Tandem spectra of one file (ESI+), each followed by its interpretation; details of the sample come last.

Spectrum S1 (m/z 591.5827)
240.2315 91 C15H30NO+
241.2319 18
253.2616 19
271.2728 100 C16H35N2O+
272.2752 16
378.3689 14
392.3897 68 C26H50NO+ loss of C12H25NO
409.4127 33 C26H53N2O+ loss of C12H22O
589.4247 76
591.5840 13 C38H75N2O2+ (precursor)
-> Tentative composition C38H75N2O2+. Confidence 0.55. RT = 543 s

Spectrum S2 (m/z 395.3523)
149.1329 20 C11H17+
151.1469 19 C11H19+
153.1272 20 C10H17O+
155.1413 35
169.1590 13 C11H21O+
209.1885 17
299.0652 15
317.2861 17
335.2954 100 C22H39O2+ loss of C3H8O
336.3005 26
-> Tentative composition C25H47O3+. Confidence 0.77. RT = 363 s

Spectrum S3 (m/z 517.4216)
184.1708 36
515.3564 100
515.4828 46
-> Tentative composition C31H58NaO4+. This ion alone may not settle the call. RT = 447 s

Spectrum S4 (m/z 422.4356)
156.1371 2 C9H18NO+
170.1530 2 C10H20NO+
184.1675 2
198.1848 1 C12H24NO+
240.2299 1
268.2624 1 C17H34NO+ loss of C11H22
366.3726 1 C24H48NO+ loss of C4H8
380.3885 16 C25H50NO+ loss of C3H6
381.3928 3
422.4357 100 C28H56NO+ (precursor)
-> Tentatively the lipid FA 23:1 amide of isoamylamine (C28H55NO, [M+H]+). Confidence 0.62. RT = 453 s

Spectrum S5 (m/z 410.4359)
158.1540 1 C9H20NO+
209.0823 1
251.1255 1
340.3583 20 C22H46NO+ loss of C5H10
341.3622 4
408.4204 9
410.4347 100 C27H56NO+ (precursor)
-> C27H56NO+; most likely C27H55NO as [M+H]+. No structure assigned. Confidence 0.86. RT = 445 s.
Chance of each structure for C27H55NO [M+H]+: N-[(2R)-2-methylbutyl]docosanamide, CCCCCCCCCCCCCCCCCCCCCC(=O)NCC(C)CC (0.14) | N-pentyldocosanamide, CCCCCCCCCCCCCCCCCCCCCC(=O)NCCCCC (0.08) | CCCCCCCCCCCCCCCCCCCCCC(=O)NCCC(C)C (in silico) (0.04) | not listed (0.74)

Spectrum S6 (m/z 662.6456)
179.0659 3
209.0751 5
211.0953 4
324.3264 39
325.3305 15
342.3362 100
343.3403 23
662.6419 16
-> Tentative formulas, best first: C43H84NO3+ 0.67. Top candidate: [M+H]+ of C43H83NO3. Under C43H84NO3+: assigned ions: 342.3362 C21H44NO2+, 324.3264 C21H42NO+. RT = 662 s

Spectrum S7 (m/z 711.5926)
161.1327 7 C12H17+
227.1780 10 C17H23+
245.1577 9
259.1719 9
261.1866 7
337.2512 19 C24H33O+
355.2637 100 C24H35O2+
356.2662 27
397.3136 32
709.5499 8
-> Tentative composition C46H79O5+. This ion alone may not settle the call. Confidence 0.82. RT = 452 s

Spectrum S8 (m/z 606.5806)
164.0797 3
237.1054 3
265.2545 3
268.2620 40 C17H34NO+
269.2599 6
286.2735 100 C17H36NO2+
287.2768 18
606.5832 10 C39H76NO3+ (precursor)
-> Tentative composition C39H76NO3+. Confidence 0.67. RT = 622 s

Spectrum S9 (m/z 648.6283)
223.2061 3
310.3109 34 C20H40NO+
311.3123 10
323.1570 3
328.3203 100 C20H42NO2+
329.3239 20
330.3278 3
383.2878 47
384.2906 7
648.6350 9 C42H82NO3+ (precursor)
-> Tentative composition C42H82NO3+. Confidence 0.64. RT = 622 s

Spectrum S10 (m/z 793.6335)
455.3128 75
456.3150 20
473.3227 7 C27H46NaO5+
474.3260 3
793.6320 100 C49H86NaO6+ (precursor)
-> Tentative composition C49H86NaO6+. This ion alone may not settle the call. Confidence 0.79. RT = 521 s

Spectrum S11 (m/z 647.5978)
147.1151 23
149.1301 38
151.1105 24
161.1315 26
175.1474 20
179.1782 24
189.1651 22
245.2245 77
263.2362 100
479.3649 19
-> Tentative composition C42H79O4+. RT = 439 s

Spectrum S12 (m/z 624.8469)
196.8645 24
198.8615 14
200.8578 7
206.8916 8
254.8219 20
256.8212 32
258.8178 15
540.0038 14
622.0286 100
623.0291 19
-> Likely inorganic or metal-containing ion. Confidence 0.65. RT = 14 s

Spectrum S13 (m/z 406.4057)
156.1371 17 C9H18NO+
170.1528 9 C10H20NO+
179.0648 11
184.1686 9 C11H22NO+
212.2014 14 C13H26NO+ loss of C14H26
282.2830 10
348.3613 9 C24H46N+ loss of C3H6O
366.3732 52 C24H48NO+ loss of C3H4
367.3770 14
406.4038 100 C27H52NO+ (precursor)
-> [M+H]+ of C27H51NO; a weak lead is amyl amine-C22:2, CCCCCC=CCC=CCCCCCCCCCCCC(=O)NCCCCC or something close to it. Confidence 0.51. RT = 434 s.
Chance of each structure for C27H51NO [M+H]+: amyl amine-C22:2, CCCCCC=CCC=CCCCCCCCCCCCC(=O)NCCCCC (0.13) | N-nonyloctadeca-9,12-dienamide, CCCCCC=CCC=CCCCCCCCC(=O)NCCCCCCCCC (0.05) | not listed (0.82)

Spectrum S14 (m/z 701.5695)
195.0989 4 C9H16NaO3+
297.1283 2
363.2486 17 C20H36NaO4+
364.2528 4
365.3368 4 C22H46NaO2+
426.4272 6
503.3994 4
504.4108 3
701.5676 100 C42H78NaO6+ (precursor)
-> C42H78NaO6+; most likely C42H78O6 as [M+Na]+. No structure assigned. Likely class: Glycerolipids. This scan alone may not settle the call. Confidence 0.86. RT = 596 s

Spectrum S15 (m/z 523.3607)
155.0646 11
237.1077 6
251.1259 6 C12H20NaO4+
269.1354 76 C12H22NaO5+
391.2808 41 C22H40NaO4+ loss of C6H12O3
392.2817 11
523.3616 100 C28H52NaO7+ (precursor)
-> Tentative composition C28H52NaO7+. This ion alone may not settle the call. Confidence 0.51. RT = 330 s

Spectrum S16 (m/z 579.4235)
325.1999 27 C18H29O5+
326.2021 7
419.3141 8 C24H44NaO4+ loss of C8H16O3
437.3190 5
447.3440 5 C26H48NaO4+ loss of C6H12O3
576.4200 10
577.3301 4
577.3876 5
577.4360 4
579.4238 100 C32H60NaO7+ (precursor)
-> Tentative composition C32H60NaO7+. This ion alone may not settle the call. Confidence 0.54. RT = 371 s

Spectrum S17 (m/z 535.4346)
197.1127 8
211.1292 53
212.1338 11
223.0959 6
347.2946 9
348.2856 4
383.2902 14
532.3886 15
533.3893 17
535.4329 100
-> Tentative composition C31H60NaO5+. This ion alone may not settle the call. RT = 408 s

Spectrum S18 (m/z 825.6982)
255.1192 5
557.4575 16 C36H61O4+
558.4621 8
571.4737 14 C37H63O4+
825.6957 100 C53H93O6+ (precursor)
-> Tentative composition C53H93O6+. RT = 566 s

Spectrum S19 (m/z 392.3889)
154.1209 3
156.1382 2 C9H18NO+
168.1374 2 C10H18NO+
170.1527 2 C10H20NO+
182.1539 2 C11H20NO+
196.1665 2
238.2167 1 C15H28NO+ loss of C11H22
266.2470 2 C17H32NO+ loss of C9H18
352.3573 3 C23H46NO+ loss of C3H4
392.3889 100 C26H50NO+ (precursor)
-> Tentative composition C26H50NO+. Confidence 0.79. RT = 424 s

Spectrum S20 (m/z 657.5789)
211.0959 1
309.1739 1
333.2767 1
347.2919 11 C21H40NaO2+
348.2999 1
615.5472 1
657.5805 100 C41H78NaO4+ (precursor)
-> [M+Na]+ of C41H78O4; a weak lead is 2-[(Z)-heptadec-10-enoyl]oxytetracosanoic acid, CCCCCCC=CCCCCCCCCC(=O)OC(CCCCCCCCCCCCCCCCCCCCCC)C(=O)O or something close to it. Likely class: Fatty Acyls. This ion alone may not settle the call. Confidence 0.51. RT = 480 s

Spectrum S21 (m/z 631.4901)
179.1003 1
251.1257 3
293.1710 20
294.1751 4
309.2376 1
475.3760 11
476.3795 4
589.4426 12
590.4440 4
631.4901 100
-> Tentative composition C39H67O6+. This scan alone may not settle the call. RT = 498 s

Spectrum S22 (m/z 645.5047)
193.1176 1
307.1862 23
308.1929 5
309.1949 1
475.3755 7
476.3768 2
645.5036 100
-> Tentative formulas, best first: C35H69N2O8+ 0.41. RT = 512 s

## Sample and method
Mass spectrometer: maXis
Method: LC-MS/MS, maXis Q-ToF, positive mode
Material: synthetic acyl ester mixture with fatty acid C22:1
Run type: standard
Project: Synthetic mixtures of acyl esters
Accession: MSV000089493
